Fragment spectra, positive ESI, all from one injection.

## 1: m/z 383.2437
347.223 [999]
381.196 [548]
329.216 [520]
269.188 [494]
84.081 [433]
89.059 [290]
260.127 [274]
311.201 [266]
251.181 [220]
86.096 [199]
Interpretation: Mass differences fit 2 H2O to 347.223. By mass alone: 89.059 C4H9O2+, 86.096 C5H12N+, 84.081 C5H10N+. Formula: undetermined. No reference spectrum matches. Retention 2.9 min.

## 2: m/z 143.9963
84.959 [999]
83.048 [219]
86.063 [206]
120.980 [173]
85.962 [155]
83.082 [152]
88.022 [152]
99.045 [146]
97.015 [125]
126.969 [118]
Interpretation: Mass differences fit NH3 to 126.969. Formula: undetermined. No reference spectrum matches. Retention 0.9 min.

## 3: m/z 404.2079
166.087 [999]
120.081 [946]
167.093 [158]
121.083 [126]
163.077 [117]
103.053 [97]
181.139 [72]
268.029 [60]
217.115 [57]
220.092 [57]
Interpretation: Ion C22H30NO6+, likely [M+H]+ of C22H29NO6; structure open. Estimated probability 0.78. Retention 1.1 min.
Peaks: 120.081 C8H10N+; 163.077 C10H11O2+; 166.087 C9H12NO2+

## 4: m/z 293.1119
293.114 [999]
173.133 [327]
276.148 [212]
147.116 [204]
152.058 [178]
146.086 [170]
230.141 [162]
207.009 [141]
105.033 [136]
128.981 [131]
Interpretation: Formula: undetermined. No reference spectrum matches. Retention 1.5 min.

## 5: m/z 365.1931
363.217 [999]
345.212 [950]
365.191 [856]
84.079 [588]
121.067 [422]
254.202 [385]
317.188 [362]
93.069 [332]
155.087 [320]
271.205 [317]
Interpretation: By mass alone: 93.069 C7H9+. Formula: undetermined. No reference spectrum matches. Retention 3.0 min.

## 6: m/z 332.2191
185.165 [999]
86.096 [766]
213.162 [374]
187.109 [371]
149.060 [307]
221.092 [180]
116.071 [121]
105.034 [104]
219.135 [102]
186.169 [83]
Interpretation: Ion C15H30N3O5+, likely [M+H]+ of C15H29N3O5; structure open. Estimated probability 0.76. Retention 2.6 min.
Structure candidates for C15H29N3O5 [M+H]+, most likely first: Ile-Val-Thr, CCC(C)C(N)C(=O)NC(C(=O)NC(C(=O)O)C(C)O)C(C)C: 0.14; Leu-Val-Thr, CC(C)CC(N)C(=O)NC(C(=O)NC(C(=O)O)C(C)O)C(C)C: 0.06; Val-Ile-Thr, CCC(C)C(NC(=O)C(N)C(C)C)C(=O)NC(C(=O)O)C(C)O: 0.04; Ile-Leu-Ser, CCC(C)C(N)C(=O)NC(CC(C)C)C(=O)NC(CO)C(=O)O: 0.03; Val-Leu-Thr, CC(C)CC(NC(=O)C(N)C(C)C)C(=O)NC(C(=O)O)C(C)O: 0.03; other: 0.70
Peaks: 86.096 C5H12N+; 105.034 C7H5O+; 116.071 C5H10NO2+; 149.060 C9H9O2+; 185.165 C10H21N2O+; 187.109 C8H15N2O3+; 219.135 C9H19N2O4+

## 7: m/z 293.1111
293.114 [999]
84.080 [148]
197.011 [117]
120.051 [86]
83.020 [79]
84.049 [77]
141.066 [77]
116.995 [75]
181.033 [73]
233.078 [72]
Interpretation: By mass alone: 141.066 C6H9N2O2+, 84.080 C5H10N+. Formula: undetermined. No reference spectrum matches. Retention 1.9 min.

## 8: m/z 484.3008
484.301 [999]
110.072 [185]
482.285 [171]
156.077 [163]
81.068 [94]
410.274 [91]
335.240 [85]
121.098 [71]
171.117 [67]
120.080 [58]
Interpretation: By mass alone: 171.117 C13H15+, 156.077 C6H10N3O2+. Formula: undetermined. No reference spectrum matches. Retention 3.0 min.

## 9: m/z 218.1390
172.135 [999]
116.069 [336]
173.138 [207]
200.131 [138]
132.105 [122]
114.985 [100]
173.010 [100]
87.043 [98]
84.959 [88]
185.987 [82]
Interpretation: Tentative composition C10H20NO4+. Retention 0.8 min.

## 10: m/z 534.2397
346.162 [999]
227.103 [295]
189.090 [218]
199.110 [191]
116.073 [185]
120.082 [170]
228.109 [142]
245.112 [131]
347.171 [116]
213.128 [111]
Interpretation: Formula: undetermined. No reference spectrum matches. Retention 2.4 min.

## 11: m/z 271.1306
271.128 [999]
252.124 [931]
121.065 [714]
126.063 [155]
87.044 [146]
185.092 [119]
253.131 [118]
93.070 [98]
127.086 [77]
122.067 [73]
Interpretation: By mass alone: 93.070 C7H9+, 87.044 C4H7O2+. Formula: undetermined. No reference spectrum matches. Retention 0.8 min.

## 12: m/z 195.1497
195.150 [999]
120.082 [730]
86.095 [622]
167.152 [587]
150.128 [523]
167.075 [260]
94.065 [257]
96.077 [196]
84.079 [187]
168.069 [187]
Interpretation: Tentative composition C11H19N2O+. Retention 2.8 min.

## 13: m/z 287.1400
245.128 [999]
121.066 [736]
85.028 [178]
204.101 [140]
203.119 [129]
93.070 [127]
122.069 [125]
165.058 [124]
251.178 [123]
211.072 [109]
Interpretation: Ion C16H19N2O3+, likely [M+H]+ of C16H18N2O3; structure open. Estimated probability 0.78. Retention 3.1 min.
Peaks: 85.028 C4H5O2+; 93.070 C7H9+; 121.066 C8H9O+; 165.058 C12H7N+•; 203.119 C12H15N2O+; 245.128 C14H17N2O2+

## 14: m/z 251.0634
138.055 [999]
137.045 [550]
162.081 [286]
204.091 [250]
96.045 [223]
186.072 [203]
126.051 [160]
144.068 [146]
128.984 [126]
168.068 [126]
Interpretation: By mass alone: 138.055 C7H8NO2+, 96.045 C5H6NO+. Formula: undetermined. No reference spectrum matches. Retention 0.8 min.

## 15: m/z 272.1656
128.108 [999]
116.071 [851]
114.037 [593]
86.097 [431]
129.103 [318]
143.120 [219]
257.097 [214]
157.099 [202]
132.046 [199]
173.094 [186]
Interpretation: Tentative composition C17H22NO2+. Estimated probability 0.56. Retention 2.5 min.
Peaks: 86.097 C5H12N+; 116.071 C5H10NO2+; 128.108 C7H14NO+; 132.046 C8H6NO+

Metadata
Organism or sample type: Homo sapiens
MS platform: maXis
Study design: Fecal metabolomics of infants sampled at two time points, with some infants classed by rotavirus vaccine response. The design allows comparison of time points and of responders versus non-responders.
Sample metadata: extract: ethanol extraction; recent antibiotic use: <1 month; material: stool; clinical group: rotavirus vaccine non-responder
Study: CMI - UVA Fecal Metabolomics 10.11.2018
Tags: CMI, GNPS, Fecal, Metabolomics
